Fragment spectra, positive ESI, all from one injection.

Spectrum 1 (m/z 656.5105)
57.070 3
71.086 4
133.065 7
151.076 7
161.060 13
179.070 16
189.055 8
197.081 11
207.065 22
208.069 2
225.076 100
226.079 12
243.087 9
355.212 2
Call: C37H70NO8+; most likely C37H66O8 as [M+NH4]+. No structure assigned. Class: Carboxylic acids and derivatives. RT = 475 s

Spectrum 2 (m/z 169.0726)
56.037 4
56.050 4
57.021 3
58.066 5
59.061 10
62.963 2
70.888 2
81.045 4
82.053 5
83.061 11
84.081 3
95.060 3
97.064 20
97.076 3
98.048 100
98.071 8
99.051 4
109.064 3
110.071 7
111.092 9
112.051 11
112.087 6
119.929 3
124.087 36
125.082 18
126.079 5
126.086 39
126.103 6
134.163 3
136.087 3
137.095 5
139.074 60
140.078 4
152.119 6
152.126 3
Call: Best ion formula, uncertain: C6H9N4O2+. This scan alone may not settle the call. RT = 479 s

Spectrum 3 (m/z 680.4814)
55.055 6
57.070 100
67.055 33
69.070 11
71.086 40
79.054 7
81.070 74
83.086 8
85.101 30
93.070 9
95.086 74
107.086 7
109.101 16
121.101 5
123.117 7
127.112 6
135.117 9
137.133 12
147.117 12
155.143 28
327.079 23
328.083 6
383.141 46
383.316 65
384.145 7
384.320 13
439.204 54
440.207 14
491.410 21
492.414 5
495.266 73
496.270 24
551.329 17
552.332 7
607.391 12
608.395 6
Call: Tentatively Tris(2,4-di-tert-butylphenyl)phosphate, CC(C)(C)c1ccc(OP(=O)(Oc2ccc(C(C)(C)C)cc2C(C)(C)C)Oc2ccc(C(C)(C)C)cc2C(C)(C)C)c(C(C)(C)C)c1 (C42H63O4P, [M+NH4]+). Class: Organic phosphoric acids and derivatives. This scan alone may not settle the call. RT = 472 s.
Structure candidates for C42H63O4P [M+NH4]+, most likely first: Tris(2,4-di-tert-butylphenyl)phosphate, CC(C)(C)c1ccc(OP(=O)(Oc2ccc(C(C)(C)C)cc2C(C)(C)C)Oc2ccc(C(C)(C)C)cc2C(C)(C)C)c(C(C)(C)C)c1 0.56; tris(3,5-ditert-butylphenyl) phosphate, CC(C)(C)c1cc(OP(=O)(Oc2cc(C(C)(C)C)cc(C(C)(C)C)c2)Oc2cc(C(C)(C)C)cc(C(C)(C)C)c2)cc(C(C)(C)C)c1 0.05; none of these 0.39

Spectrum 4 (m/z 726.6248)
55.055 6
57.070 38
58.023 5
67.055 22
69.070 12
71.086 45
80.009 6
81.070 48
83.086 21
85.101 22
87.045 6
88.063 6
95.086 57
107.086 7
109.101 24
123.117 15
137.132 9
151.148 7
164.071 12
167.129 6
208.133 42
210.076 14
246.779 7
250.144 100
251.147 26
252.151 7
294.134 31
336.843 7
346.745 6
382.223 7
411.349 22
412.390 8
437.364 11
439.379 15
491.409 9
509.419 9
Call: Best ion formula, uncertain: C43H84NO7+. RT = 469 s

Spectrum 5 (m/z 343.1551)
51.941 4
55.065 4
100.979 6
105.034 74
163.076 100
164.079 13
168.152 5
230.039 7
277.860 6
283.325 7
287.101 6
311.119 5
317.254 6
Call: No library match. Tentative formulas, best first: C20H23O5+ (score 0.20, explains 41%). RT = 479 s

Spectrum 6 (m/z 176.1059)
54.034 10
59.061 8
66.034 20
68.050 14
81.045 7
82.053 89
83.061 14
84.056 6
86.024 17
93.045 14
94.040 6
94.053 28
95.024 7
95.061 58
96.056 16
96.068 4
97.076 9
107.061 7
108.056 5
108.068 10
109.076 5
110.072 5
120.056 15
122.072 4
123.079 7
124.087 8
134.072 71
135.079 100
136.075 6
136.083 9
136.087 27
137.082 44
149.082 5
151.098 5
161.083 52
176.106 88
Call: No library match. No confident formula. By mass alone: 161.083 C8H9N4+, 137.082 C6H9N4+, 134.072 C7H8N3+. RT = 474 s

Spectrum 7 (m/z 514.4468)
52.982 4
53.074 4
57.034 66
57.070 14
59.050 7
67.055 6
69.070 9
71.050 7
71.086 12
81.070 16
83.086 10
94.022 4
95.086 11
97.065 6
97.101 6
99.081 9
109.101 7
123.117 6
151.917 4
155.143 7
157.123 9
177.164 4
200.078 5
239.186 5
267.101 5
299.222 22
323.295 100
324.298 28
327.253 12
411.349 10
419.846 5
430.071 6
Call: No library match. Tentative formulas, best first: C30H60NO5+ (score 0.88, explains 90%). By mass alone: 81.070 C6H9+, 57.070 C4H9+, 57.034 C3H5O+. RT = 469 s

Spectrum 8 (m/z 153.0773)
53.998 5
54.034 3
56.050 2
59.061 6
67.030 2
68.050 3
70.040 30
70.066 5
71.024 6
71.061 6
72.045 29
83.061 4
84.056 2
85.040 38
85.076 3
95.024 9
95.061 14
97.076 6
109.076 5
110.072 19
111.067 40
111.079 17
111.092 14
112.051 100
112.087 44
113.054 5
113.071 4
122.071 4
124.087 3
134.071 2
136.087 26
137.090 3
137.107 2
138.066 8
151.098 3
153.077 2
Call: Best ion formula, uncertain: C6H9N4O+. RT = 477 s

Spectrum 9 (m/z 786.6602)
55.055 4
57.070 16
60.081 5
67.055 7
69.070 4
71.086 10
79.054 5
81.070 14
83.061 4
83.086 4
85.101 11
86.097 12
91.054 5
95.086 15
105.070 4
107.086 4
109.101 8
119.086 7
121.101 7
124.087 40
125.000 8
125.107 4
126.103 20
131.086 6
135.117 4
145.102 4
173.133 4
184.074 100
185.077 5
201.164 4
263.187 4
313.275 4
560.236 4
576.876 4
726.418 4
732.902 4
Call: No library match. No confident formula. By mass alone: 126.103 C6H12N3+, 124.087 C6H10N3+, 95.086 C7H11+. RT = 470 s

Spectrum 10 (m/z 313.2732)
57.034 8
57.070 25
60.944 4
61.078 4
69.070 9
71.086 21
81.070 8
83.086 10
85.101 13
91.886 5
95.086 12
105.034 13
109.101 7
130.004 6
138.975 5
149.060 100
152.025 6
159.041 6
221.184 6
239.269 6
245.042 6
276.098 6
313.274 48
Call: The ion is C19H37O3+. RT = 480 s

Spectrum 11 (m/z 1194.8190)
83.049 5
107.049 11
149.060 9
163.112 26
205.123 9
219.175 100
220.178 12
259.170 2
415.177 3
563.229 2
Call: Tentatively Antioxidant 1010, CC(C)(C)c1cc(CCC(=O)OCC(COC(=O)CCc2cc(C(C)(C)C)c(O)c(C(C)(C)C)c2)(COC(=O)CCc2cc(C(C)(C)C)c(O)c(C(C)(C)C)c2)COC(=O)CCc2cc(C(C)(C)C)c(O)c(C(C)(C)C)c2)cc(C(C)(C)C)c1O or a related isomer (C73H108O12, [M+NH4]+). RT = 477 s.
Structure candidates for C73H108O12 [M+NH4]+, most likely first: Antioxidant 1010, CC(C)(C)c1cc(CCC(=O)OCC(COC(=O)CCc2cc(C(C)(C)C)c(O)c(C(C)(C)C)c2)(COC(=O)CCc2cc(C(C)(C)C)c(O)c(C(C)(C)C)c2)COC(=O)CCc2cc(C(C)(C)C)c(O)c(C(C)(C)C)c2)cc(C(C)(C)C)c1O 0.46; none of these 0.54

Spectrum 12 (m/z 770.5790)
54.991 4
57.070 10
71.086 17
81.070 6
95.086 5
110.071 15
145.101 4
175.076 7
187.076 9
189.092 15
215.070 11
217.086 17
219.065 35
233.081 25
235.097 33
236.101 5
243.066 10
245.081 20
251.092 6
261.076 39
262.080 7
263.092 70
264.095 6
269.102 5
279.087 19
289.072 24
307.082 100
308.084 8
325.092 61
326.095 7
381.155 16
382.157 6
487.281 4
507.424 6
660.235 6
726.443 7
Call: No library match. No confident formula. By mass alone: 110.071 C5H8N3+, 71.086 C5H11+, 57.070 C4H9+. RT = 472 s

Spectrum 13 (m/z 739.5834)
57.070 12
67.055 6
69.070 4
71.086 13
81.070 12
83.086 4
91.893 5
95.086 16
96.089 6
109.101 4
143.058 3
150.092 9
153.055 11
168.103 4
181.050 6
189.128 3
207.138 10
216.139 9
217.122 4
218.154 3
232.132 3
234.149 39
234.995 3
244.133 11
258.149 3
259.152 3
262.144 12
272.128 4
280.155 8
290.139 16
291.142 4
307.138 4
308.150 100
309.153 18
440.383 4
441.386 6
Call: Best ion formula, uncertain: C45H80NaO6+. This ion alone may not settle the call. Some main peaks are unassigned, so the spectrum may be mixed. RT = 466 s

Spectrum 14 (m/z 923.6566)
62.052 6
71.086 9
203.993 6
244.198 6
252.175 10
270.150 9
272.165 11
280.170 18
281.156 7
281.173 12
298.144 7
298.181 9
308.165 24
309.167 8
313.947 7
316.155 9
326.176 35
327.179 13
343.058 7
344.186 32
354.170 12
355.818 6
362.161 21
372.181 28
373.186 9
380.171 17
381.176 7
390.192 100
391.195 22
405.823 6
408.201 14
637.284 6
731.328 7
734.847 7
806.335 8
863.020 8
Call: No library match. No confident formula. By mass alone: 71.086 C5H11+. RT = 467 s

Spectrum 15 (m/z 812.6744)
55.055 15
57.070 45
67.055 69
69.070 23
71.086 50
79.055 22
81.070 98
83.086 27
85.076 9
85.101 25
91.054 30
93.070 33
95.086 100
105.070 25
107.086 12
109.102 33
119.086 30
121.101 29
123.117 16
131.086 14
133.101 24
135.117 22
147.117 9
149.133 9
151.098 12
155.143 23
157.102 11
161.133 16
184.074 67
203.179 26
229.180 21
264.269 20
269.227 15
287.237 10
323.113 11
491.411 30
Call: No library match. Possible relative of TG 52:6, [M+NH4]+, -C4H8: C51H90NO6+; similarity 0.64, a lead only. No confident formula. By mass alone: 95.086 C7H11+, 81.070 C6H9+, 67.055 C5H7+. RT = 464 s

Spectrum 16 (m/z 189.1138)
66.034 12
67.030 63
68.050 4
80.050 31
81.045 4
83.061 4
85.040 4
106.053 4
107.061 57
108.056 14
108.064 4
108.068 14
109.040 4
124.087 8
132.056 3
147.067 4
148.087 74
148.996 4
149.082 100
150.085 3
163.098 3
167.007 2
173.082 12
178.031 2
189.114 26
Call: The ion is C10H13N4+. This scan alone may not settle the call. RT = 471 s

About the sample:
Species: Mus musculus
Mass spectrometer: Q Exactive
Preparation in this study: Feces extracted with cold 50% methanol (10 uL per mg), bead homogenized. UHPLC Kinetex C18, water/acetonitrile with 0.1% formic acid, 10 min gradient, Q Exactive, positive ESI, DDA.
Method: C18 positive mode DDA Q Exactive
Data set: Maternal Infant Mouse Antibiotics
Repository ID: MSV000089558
